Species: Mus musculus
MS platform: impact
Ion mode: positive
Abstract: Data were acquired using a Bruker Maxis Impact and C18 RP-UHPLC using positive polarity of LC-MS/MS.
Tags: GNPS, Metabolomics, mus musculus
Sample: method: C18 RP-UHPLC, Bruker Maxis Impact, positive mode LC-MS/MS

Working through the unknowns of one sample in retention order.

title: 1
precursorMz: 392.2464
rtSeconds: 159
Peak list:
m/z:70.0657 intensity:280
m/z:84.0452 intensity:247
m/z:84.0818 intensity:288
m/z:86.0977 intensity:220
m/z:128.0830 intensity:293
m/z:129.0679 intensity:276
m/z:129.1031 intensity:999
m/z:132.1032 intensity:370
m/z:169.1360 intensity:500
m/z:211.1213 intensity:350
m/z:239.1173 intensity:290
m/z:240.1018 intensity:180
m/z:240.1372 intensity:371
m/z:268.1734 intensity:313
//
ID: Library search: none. No formula scored well. Low-mass fragments fit 84.0452 C4H6NO+, 70.0657 C4H8N+.

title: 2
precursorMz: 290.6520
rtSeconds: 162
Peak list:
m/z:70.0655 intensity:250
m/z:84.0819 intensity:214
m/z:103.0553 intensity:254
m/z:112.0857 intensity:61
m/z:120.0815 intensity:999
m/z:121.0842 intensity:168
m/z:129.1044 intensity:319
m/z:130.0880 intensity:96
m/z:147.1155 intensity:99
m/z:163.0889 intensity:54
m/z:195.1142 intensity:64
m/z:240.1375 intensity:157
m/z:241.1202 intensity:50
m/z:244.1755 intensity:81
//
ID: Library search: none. No formula scored well. Low-mass fragments fit 70.0655 C4H8N+.

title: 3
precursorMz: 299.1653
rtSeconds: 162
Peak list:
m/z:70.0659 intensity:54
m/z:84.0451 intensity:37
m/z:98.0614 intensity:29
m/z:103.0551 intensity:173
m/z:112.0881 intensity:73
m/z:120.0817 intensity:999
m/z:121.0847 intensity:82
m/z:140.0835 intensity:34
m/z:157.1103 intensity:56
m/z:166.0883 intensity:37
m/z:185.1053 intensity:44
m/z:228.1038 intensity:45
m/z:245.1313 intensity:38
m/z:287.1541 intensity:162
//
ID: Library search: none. No formula scored well. Low-mass fragments fit 120.0817 C8H10N+, 103.0551 C8H7+, 70.0659 C4H8N+.

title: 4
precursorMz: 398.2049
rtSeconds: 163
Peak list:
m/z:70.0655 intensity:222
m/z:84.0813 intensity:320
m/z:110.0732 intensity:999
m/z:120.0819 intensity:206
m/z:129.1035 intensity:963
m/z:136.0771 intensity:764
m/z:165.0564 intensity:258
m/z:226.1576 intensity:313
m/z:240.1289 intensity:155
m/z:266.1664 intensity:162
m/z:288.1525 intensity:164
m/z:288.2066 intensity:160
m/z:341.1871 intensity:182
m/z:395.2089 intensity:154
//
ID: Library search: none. No formula scored well. Low-mass fragments fit 84.0813 C5H10N+, 70.0655 C4H8N+.

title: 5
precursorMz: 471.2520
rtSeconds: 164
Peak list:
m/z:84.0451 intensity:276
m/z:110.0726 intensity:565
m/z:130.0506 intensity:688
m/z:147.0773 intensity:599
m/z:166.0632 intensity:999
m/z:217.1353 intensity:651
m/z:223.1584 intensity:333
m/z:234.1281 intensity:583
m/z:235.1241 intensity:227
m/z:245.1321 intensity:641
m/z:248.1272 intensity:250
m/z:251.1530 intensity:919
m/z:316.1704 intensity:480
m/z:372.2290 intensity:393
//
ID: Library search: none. No formula scored well. Low-mass fragments fit 130.0506 C5H8NO3+, 84.0451 C4H6NO+.

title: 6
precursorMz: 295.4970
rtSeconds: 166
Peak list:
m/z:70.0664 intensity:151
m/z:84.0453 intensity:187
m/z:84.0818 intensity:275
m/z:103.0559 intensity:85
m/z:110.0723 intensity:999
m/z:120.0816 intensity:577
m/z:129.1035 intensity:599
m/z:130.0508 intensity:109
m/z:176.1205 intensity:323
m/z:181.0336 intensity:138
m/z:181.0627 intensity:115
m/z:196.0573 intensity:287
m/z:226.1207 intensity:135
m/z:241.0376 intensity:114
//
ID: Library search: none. No formula scored well. Low-mass fragments fit 84.0453 C4H6NO+.

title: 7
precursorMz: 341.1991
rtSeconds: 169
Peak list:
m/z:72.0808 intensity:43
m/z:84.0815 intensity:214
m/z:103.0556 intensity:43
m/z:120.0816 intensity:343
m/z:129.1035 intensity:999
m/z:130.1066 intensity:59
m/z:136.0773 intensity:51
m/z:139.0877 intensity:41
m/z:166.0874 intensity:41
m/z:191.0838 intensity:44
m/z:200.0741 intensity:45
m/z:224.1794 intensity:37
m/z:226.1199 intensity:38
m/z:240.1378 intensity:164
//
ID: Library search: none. No formula scored well. Low-mass fragments fit 120.0816 C8H10N+, 84.0815 C5H10N+.

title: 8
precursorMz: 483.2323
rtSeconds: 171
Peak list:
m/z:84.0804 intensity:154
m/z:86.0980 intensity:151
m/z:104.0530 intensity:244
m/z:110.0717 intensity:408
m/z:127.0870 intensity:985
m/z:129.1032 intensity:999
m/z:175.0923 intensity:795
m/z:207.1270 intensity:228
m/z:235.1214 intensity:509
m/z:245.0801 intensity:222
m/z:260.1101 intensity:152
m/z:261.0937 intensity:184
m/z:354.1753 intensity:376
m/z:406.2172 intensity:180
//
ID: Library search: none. No formula scored well. Low-mass fragments fit 127.0870 C6H11N2O+, 84.0804 C5H10N+.

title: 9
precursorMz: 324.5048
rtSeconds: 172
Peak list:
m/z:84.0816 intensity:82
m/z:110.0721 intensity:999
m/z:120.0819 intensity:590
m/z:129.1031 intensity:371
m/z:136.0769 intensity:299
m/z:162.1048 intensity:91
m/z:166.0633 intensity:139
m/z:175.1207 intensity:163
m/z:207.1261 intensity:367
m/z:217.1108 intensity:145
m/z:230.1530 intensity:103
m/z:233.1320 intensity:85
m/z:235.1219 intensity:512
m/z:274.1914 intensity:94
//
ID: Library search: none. No formula scored well. Low-mass fragments fit 84.0816 C5H10N+.

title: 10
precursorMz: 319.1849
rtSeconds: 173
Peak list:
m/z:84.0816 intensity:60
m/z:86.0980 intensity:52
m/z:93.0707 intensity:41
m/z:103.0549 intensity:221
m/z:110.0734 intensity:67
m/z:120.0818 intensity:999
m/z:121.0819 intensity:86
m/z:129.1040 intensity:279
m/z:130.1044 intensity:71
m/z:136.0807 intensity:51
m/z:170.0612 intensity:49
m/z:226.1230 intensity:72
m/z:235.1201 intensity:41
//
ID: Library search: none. Formula candidates: C18H27N2OS+ 0.11. Low-mass fragments fit 120.0818 C8H10N+, 103.0549 C8H7+, 84.0816 C5H10N+.

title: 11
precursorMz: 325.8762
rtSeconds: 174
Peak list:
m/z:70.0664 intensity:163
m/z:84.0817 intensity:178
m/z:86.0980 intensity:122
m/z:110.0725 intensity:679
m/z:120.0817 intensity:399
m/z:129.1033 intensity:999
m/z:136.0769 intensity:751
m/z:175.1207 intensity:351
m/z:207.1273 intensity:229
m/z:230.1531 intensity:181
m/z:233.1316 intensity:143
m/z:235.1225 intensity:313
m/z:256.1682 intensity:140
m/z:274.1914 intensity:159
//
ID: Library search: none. No formula scored well. Low-mass fragments fit 120.0817 C8H10N+, 84.0817 C5H10N+.

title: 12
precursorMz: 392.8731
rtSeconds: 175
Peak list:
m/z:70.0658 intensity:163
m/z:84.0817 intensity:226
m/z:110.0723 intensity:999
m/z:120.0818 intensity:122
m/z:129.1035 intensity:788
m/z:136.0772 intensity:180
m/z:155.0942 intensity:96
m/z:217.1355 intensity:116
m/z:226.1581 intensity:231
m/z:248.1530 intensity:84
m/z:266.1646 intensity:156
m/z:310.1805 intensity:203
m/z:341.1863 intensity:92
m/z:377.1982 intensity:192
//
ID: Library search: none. No formula scored well. Low-mass fragments fit 84.0817 C5H10N+, 70.0658 C4H8N+.

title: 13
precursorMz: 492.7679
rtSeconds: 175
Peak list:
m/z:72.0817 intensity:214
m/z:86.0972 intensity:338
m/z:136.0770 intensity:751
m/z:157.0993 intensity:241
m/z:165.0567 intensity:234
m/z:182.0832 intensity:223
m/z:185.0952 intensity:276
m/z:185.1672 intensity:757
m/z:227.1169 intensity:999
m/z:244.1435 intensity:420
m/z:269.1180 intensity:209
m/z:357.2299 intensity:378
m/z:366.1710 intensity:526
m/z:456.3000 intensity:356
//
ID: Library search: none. No formula scored well. Low-mass fragments fit 86.0972 C5H12N+, 72.0817 C4H10N+.

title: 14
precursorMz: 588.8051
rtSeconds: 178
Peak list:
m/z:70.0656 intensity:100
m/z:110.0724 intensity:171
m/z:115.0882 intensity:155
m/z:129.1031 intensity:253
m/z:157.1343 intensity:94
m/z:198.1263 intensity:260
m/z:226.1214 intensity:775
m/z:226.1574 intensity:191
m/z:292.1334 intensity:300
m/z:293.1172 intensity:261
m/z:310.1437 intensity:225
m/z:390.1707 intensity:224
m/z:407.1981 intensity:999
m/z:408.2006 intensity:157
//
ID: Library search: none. No formula scored well. Low-mass fragments fit 157.1343 C8H17N2O+, 70.0656 C4H8N+.

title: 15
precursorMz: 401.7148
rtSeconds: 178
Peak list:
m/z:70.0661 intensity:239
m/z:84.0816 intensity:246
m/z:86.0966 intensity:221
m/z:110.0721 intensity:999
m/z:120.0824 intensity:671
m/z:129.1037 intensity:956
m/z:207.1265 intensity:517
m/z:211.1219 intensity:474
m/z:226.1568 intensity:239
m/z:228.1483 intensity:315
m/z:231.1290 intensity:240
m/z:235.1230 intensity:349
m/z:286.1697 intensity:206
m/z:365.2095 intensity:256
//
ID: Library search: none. No formula scored well. Low-mass fragments fit 86.0966 C5H12N+, 84.0816 C5H10N+, 70.0661 C4H8N+.

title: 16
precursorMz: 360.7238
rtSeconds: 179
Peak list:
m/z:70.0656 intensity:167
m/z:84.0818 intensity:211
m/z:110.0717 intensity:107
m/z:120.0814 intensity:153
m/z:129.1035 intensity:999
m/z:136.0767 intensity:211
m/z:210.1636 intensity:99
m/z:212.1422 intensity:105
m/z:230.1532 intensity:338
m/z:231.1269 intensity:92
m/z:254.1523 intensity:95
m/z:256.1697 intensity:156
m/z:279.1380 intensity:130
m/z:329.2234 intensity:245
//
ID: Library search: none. No formula scored well. Low-mass fragments fit 136.0767 C8H10NO+, 120.0814 C8H10N+, 70.0656 C4H8N+.

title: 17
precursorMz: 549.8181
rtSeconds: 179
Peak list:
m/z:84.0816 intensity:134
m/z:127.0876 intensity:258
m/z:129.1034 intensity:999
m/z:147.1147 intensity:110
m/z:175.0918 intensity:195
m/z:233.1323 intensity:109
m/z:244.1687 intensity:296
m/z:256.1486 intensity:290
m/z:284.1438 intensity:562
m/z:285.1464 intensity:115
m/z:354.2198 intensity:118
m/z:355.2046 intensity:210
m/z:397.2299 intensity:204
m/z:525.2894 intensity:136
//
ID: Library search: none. No formula scored well. Low-mass fragments fit 84.0816 C5H10N+.

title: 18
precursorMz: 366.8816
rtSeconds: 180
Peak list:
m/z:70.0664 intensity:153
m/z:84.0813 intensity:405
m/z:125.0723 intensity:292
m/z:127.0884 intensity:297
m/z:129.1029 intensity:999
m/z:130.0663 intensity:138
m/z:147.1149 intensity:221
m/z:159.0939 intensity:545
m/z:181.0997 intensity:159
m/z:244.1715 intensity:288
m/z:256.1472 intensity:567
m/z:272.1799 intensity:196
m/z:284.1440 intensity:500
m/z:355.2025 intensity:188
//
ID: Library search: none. No formula scored well. Low-mass fragments fit 84.0813 C5H10N+.

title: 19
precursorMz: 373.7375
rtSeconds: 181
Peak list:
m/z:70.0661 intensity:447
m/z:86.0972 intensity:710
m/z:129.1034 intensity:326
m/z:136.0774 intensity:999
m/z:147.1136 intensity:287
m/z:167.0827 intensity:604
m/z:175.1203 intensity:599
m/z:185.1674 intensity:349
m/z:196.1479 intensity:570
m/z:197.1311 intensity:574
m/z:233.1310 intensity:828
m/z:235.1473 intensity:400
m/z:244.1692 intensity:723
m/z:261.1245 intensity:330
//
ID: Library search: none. No formula scored well. Low-mass fragments fit 86.0972 C5H12N+.

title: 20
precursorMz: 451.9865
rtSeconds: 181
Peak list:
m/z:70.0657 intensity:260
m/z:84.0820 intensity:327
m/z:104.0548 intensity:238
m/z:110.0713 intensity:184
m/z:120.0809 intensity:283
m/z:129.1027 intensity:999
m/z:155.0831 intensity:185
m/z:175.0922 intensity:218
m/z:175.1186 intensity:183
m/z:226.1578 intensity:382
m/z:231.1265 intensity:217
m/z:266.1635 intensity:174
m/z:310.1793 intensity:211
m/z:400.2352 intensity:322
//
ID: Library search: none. No formula scored well. Low-mass fragments fit 120.0809 C8H10N+, 70.0657 C4H8N+.

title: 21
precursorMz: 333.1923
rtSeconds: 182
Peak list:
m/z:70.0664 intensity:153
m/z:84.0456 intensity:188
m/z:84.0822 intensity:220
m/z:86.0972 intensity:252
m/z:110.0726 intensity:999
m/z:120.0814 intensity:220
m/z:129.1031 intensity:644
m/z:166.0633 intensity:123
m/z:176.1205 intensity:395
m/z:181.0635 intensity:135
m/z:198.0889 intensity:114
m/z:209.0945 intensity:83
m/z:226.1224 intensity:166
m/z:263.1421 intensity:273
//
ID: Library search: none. No formula scored well. Low-mass fragments fit 120.0814 C8H10N+, 86.0972 C5H12N+.

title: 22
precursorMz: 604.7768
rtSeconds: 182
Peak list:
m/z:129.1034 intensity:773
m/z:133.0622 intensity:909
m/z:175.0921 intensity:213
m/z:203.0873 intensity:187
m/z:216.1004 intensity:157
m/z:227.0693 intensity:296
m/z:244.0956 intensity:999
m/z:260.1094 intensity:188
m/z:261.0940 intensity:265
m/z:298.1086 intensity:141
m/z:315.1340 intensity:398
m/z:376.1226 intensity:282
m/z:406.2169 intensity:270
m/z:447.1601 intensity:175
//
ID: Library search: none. No formula scored well.

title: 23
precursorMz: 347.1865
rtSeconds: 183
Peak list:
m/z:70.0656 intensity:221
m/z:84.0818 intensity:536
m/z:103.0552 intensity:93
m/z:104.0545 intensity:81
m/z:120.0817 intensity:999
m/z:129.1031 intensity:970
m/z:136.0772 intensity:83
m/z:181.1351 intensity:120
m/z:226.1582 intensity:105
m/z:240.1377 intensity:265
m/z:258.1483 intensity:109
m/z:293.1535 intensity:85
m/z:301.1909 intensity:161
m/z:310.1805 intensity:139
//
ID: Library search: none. No formula scored well. Low-mass fragments fit 120.0817 C8H10N+, 70.0656 C4H8N+.

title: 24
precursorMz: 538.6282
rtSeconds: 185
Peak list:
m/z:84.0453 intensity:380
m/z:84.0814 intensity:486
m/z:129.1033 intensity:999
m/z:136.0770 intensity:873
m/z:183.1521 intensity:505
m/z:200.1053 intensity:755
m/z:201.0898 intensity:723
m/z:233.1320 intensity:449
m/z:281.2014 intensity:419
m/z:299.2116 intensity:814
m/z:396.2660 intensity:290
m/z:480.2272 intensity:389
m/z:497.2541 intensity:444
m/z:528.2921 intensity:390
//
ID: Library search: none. No formula scored well. Low-mass fragments fit 84.0814 C5H10N+, 84.0453 C4H6NO+.

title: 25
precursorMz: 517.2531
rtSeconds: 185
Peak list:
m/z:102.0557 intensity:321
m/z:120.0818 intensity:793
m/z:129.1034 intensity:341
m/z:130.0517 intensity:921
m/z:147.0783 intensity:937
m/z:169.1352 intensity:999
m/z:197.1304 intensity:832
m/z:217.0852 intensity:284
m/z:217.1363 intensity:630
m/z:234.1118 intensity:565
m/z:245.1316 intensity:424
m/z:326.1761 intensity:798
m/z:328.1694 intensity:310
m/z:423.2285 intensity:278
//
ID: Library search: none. No formula scored well. Low-mass fragments fit 120.0818 C8H10N+, 102.0557 C4H8NO2+.

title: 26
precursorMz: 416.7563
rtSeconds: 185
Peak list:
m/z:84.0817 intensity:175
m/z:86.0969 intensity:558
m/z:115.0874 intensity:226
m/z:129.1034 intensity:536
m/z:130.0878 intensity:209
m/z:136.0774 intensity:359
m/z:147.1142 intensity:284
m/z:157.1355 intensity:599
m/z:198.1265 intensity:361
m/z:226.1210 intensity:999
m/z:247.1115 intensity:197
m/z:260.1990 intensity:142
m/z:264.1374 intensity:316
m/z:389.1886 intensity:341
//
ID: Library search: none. No formula scored well. Low-mass fragments fit 115.0874 C5H11N2O+, 86.0969 C5H12N+, 84.0817 C5H10N+.

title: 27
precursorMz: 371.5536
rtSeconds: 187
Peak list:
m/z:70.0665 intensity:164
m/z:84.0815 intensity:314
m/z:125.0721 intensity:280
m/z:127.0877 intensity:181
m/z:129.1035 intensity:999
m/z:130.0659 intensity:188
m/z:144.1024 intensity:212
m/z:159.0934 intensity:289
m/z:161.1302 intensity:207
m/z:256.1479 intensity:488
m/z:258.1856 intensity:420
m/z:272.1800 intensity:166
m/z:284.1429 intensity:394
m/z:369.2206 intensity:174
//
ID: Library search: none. No formula scored well. Low-mass fragments fit 144.1024 C7H14NO2+, 130.0659 C9H8N+, 84.0815 C5H10N+.

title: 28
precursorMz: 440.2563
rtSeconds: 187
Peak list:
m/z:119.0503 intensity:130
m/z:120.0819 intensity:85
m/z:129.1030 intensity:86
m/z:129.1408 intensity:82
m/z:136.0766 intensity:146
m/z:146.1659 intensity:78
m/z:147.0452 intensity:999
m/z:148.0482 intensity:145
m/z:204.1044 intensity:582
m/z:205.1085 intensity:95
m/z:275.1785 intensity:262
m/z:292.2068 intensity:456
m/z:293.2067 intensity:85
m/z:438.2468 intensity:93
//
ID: Ion formula C25H34N3O4+; adduct and structure open. A better scan would help confirm this.

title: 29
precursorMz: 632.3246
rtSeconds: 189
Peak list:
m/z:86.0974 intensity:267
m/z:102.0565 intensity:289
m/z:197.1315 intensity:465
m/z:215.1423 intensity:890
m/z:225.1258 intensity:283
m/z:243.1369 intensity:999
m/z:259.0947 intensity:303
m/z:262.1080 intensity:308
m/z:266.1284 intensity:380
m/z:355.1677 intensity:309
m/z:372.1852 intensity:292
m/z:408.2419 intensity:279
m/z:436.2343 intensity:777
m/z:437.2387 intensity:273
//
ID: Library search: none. No formula scored well.
